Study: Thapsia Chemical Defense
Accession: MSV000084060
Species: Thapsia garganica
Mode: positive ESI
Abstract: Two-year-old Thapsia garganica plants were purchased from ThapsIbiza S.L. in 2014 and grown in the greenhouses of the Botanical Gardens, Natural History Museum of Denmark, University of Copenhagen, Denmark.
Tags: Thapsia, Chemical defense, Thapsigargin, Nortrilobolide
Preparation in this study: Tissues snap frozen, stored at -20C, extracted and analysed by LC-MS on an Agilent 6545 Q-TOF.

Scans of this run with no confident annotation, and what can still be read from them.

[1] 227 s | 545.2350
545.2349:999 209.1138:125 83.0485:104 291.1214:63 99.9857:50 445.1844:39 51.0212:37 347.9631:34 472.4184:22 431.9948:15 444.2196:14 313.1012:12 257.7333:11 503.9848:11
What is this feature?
Best ion formula, uncertain: C27H38NaO10+.
Candidates for C27H38O10 [M+Na]+, with the chance of each: CC=C(C)C(=O)OC1C2C3(OC(C)=O)COC3CC(O)C2(C)C(=O)C(O)C2=C(C)C(O)CC1(O)C2(C)C (9%); CC=C(C)C(=O)OC1OC2CC3(CO3)C13C(OC(C)=O)CC(CO)C(C)(C1CC4CCOC4O1)C3C2O (in silico) (3%); none of these (88%)
Peak assignments: 83.0485 = C5H7O+; 209.1138 = C10H18NaO3+; 545.2349 = C27H38NaO10+ precursor

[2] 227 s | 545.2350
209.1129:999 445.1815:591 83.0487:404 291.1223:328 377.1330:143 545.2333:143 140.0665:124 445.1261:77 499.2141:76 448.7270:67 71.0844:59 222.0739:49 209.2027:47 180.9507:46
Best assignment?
Likely Neohelmanthicin C, CC=C(C)C(=O)OC(c1cc(OC)c2c(c1)OCO2)C(C)OC(=O)C(C)(O)C(C)OC(=O)CCCCC (C27H38O10, [M+Na]+). Likely class: Benzodioxoles.
Candidates for C27H38O10 [M+Na]+, with the chance of each: Neohelmanthicin C, CC=C(C)C(=O)OC(c1cc(OC)c2c(c1)OCO2)C(C)OC(=O)C(C)(O)C(C)OC(=O)CCCCC (70%); none of these (30%)
Peak assignments: 71.0844 = C5H11+ from *CCCCC; 83.0487 = C5H7O+ from *C(=O)C(C)=CC; 209.1129 = C10H18NaO3+; 291.1223 = C16H19O5+ from *C(C)C(OC(=O)C(C)=CC)c1cc(OC)c2c(c1)OCO2; 545.2333 = C27H38NaO10+ precursor

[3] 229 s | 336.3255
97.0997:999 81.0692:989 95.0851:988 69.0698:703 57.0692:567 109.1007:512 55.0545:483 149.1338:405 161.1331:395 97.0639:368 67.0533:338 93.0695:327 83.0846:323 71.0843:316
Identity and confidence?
Composition C22H42NO+; not identified further.
Peak assignments: 55.0545 = C4H7+; 57.0692 = C4H9+; 67.0533 = C5H7+; 69.0698 = C5H9+; 71.0843 = C5H11+; 81.0692 = C6H9+; 83.0846 = C6H11+; 93.0695 = C7H9+; 95.0851 = C7H11+; 97.0639 = C6H9O+; 109.1007 = C8H13+; 161.1331 = C12H17+

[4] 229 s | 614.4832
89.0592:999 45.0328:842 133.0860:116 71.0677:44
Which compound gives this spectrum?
Ion C31H68NO10+, likely [M+NH4]+ of C31H64O10; structure open. Likely class: Organooxygen compounds.
Candidates for C31H64O10 [M+NH4]+, with the chance of each: CCCCCCCCCCCCCOCCOCCOCCOCCOCCOCCOCCOCCOCCO (33%); CC(C)CCCCCCCCCCOCCOCCOCCOCCOCCOCCOCCOCCOCCO (5%); none of these (62%)
Peak assignments: 45.0328 = C2H5O+; 89.0592 = C4H9O2+; 133.0860 = C6H13O3+

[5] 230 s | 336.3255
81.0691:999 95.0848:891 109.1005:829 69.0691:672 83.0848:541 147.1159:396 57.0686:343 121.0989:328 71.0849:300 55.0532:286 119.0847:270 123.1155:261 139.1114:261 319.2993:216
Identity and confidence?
Composition C22H42NO+; not identified further.
Peak assignments: 55.0532 = C4H7+; 57.0686 = C4H9+; 69.0691 = C5H9+; 71.0849 = C5H11+; 81.0691 = C6H9+; 83.0848 = C6H11+; 95.0848 = C7H11+; 109.1005 = C8H13+; 119.0847 = C9H11+; 123.1155 = C9H15+; 139.1114 = C9H15O+; 147.1159 = C11H15+; 319.2993 = C22H39O+

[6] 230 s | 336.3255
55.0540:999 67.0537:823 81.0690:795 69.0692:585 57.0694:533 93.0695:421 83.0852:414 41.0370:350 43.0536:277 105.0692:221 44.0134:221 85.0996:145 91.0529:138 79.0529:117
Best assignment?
Ion C22H42NO+, likely [M+H]+ of C22H41NO; structure open.
Peak assignments: 43.0536 = C3H7+; 44.0134 = CH2NO+; 55.0540 = C4H7+; 57.0694 = C4H9+; 67.0537 = C5H7+; 69.0692 = C5H9+; 79.0529 = C6H7+; 81.0690 = C6H9+; 83.0852 = C6H11+; 91.0529 = C7H7+; 93.0695 = C7H9+; 105.0692 = C8H9+

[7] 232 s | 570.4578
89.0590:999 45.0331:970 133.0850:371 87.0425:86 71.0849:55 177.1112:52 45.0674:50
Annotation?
Best ion formula, uncertain: C29H64NO9+. Likely class: Organooxygen compounds.
Candidates for C29H60O9 [M+NH4]+, with the chance of each: CCCCCCCCCCCCCOCCOCCOCCOCCOCCOCCOCCOCCO (15%); CC(C)CCCCCCCCCCOCCOCCOCCOCCOCCOCCOCCOCCO (3%); none of these (82%)
Peak assignments: 45.0331 = C2H5O+; 71.0849 = C5H11+; 89.0590 = C4H9O2+; 133.0850 = C6H13O3+; 177.1112 = C8H17O4+

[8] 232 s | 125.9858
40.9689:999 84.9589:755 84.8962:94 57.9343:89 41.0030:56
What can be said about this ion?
Reads as inorganic or metal-containing ion. This scan alone may not settle the call.

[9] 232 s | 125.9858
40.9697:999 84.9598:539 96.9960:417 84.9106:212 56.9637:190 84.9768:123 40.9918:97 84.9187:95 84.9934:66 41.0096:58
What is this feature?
Reads as inorganic or metal-containing ion.

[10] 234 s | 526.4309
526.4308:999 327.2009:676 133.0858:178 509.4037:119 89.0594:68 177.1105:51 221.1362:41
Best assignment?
Ion C27H60NO8+, likely [M+NH4]+ of C27H56O8; structure open. Likely class: Organooxygen compounds.
Peak assignments: 327.2009 = C14H31O8+; 509.4037 = C27H57O8+; 526.4308 = C27H60NO8+ precursor

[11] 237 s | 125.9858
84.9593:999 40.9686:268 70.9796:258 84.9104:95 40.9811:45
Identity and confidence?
Reads as inorganic or metal-containing ion. This scan alone may not settle the call.

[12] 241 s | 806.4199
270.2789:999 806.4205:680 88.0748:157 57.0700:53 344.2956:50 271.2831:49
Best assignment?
Fragments with one fitting formula: 88.0748 C4H10NO+, 57.0700 C4H9+. No formula scored well. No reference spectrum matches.

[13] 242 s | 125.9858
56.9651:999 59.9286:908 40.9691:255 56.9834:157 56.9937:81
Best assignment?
Reads as inorganic or metal-containing ion. This scan alone may not settle the call.

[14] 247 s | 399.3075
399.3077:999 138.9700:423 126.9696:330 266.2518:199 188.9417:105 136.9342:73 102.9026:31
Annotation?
Composition C21H44NaO5+; not identified further. This ion alone may not settle the call. Some main peaks are unassigned, so the spectrum may be mixed.

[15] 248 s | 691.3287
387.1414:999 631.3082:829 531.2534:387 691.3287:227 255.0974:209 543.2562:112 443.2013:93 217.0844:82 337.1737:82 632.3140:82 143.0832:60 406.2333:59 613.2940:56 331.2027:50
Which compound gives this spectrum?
Tentatively CC=C(C)C(=O)OC1C(C)=C2C(C1OC(=O)CCCCCCC)C(C)(OC(C)=O)CC(OC(=O)CCC)C(O)(C(C)(O)C(=O)O)C2O (C34H52O13, [M+Na]+).
Candidates for C34H52O13 [M+Na]+, with the chance of each: CC=C(C)C(=O)OC1C(C)=C2C(C1OC(=O)CCCCCCC)C(C)(OC(C)=O)CC(OC(=O)CCC)C(O)(C(C)(O)C(=O)O)C2O (62%); none of these (38%)
Peak assignments: 255.0974 = C14H16NaO3+; 443.2013 = C23H32NaO7+; 543.2562 = C28H40NaO9+; 613.2940 = C32H46NaO10+; 631.3082 = C32H48NaO11+; 691.3287 = C34H52NaO13+ precursor
